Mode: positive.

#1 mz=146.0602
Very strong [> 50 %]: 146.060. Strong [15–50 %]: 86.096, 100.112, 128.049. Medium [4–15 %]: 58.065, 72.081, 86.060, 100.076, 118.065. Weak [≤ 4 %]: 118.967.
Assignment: Composition C9H8NO+; not identified further. It comes off at 3.8 min.

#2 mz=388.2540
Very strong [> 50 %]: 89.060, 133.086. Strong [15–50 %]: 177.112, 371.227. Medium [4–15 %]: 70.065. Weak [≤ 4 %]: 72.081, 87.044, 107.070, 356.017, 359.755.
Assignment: Likely Octaethylene glycol, OCCOCCOCCOCCOCCOCCOCCOCCO (C16H34O9, [M+NH4]+). Class: Organooxygen compounds. It comes off at 3.9 min.
Structure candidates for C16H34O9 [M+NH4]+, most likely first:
- Octaethylene glycol, OCCOCCOCCOCCOCCOCCOCCOCCO: 90%
- other: 10%
Annotated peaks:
- 89.060: C4H9O2+ from *CCOCCO
- 133.086: C6H13O3+ from *CCOCCOCCO
- 177.112: C8H17O4+ from *CCOCCOCCOCCO
- 371.227: C16H35O9+

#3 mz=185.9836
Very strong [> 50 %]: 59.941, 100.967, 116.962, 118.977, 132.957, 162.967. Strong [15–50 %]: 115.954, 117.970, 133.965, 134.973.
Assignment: Likely inorganic or metal-containing ion. It comes off at 3.9 min.

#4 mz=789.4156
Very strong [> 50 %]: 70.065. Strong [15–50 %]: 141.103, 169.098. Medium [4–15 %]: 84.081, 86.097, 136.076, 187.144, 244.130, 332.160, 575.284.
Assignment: Low-mass fragments fit 169.098 C8H13N2O2+, 141.103 C7H13N2O+, 136.076 C8H10NO+, 86.097 C5H12N+, 84.081 C5H10N+, 70.065 C4H8N+. Often a marker: 70.065 (proline immonium); isomers are possible. It comes off at 3.8 min.

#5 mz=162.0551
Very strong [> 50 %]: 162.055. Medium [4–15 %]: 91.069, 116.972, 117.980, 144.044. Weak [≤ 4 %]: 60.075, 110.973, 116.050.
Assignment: Composition C9H8NO2+; not identified further. This scan alone may not settle the call. It comes off at 3.9 min.

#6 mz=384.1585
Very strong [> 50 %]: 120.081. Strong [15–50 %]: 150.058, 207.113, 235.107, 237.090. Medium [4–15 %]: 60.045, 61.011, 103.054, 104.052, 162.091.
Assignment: Likely Phe-Ser-Met, CSCCC(NC(=O)C(CO)NC(=O)C(N)Cc1ccccc1)C(=O)O or a close isomer (C17H25N3O5S, [M+H]+). Class: Polypeptides. It comes off at 3.9 min.
Structure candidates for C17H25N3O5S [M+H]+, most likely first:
- Phe-Ser-Met, CSCCC(NC(=O)C(CO)NC(=O)C(N)Cc1ccccc1)C(=O)O: 74%
- other: 26%
Annotated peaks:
- 60.045: C2H6NO+
- 61.011: C2H5S+
- 103.054: C8H7+
- 104.052: C4H10NS+
- 120.081: C8H10N+
- 150.058: C5H12NO2S+
- 162.091: C10H12NO+
- 207.113: C11H15N2O2+
- 235.107: C12H15N2O3+

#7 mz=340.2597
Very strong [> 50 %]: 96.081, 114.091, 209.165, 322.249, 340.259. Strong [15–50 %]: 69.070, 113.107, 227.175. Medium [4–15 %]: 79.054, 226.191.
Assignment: Likely O=C1CCCCCNC(=O)CCCCCNC(=O)CCCCCN1 (C18H33N3O3, [M+H]+). Class: Lactams. It comes off at 3.9 min.
Structure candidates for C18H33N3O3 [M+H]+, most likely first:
- O=C1CCCCCNC(=O)CCCCCNC(=O)CCCCCN1: 75%
- other: 25%
Annotated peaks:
- 69.070: C5H9+
- 79.054: C6H7+
- 96.081: C6H10N+
- 113.107: C6H13N2+
- 114.091: C6H12NO+
- 209.165: C12H21N2O+
- 226.191: C12H24N3O+
- 227.175: C12H23N2O2+
- 322.249: C18H32N3O2+
- 340.259: C18H34N3O3+ (precursor)

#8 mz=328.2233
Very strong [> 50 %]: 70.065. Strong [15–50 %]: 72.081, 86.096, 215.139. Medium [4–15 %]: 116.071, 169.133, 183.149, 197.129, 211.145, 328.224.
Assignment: Tentatively CCC(C)C(NC(=O)C1CCCN1C(=O)C(N)C(C)C)C(=O)O or a related isomer (C16H29N3O4, [M+H]+). It comes off at 3.8 min.
Structure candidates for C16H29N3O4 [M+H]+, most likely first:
- Ile-Pro-Val, CCC(C)C(N)C(=O)N1CCCC1C(=O)NC(C(=O)O)C(C)C: 28%
- Leu-Pro-Val, CC(C)CC(N)C(=O)N1CCCC1C(=O)NC(C(=O)O)C(C)C: 10%
- CCC(C)C(NC(=O)C1CCCN1C(=O)C(N)C(C)C)C(=O)O: 3%
- other: 59%
Annotated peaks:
- 70.065: C4H8N+
- 72.081: C4H10N+
- 86.096: C5H12N+
- 116.071: C5H10NO2+
- 169.133: C9H17N2O+
- 183.149: C10H19N2O+
- 197.129: C10H17N2O2+
- 211.145: C11H19N2O2+
- 215.139: C10H19N2O3+
- 328.224: C16H30N3O4+ (precursor)

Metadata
Organism or sample type: Mus musculus
MS platform: Q Exactive
Study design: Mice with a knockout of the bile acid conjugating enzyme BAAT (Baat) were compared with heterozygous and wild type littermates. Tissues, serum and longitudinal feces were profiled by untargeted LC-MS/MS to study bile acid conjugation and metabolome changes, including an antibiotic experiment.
This injection: genotype: wild type; extract: 70% methanol; material: cecum
Dataset: BAAT knockout mouse metabolome
Accession: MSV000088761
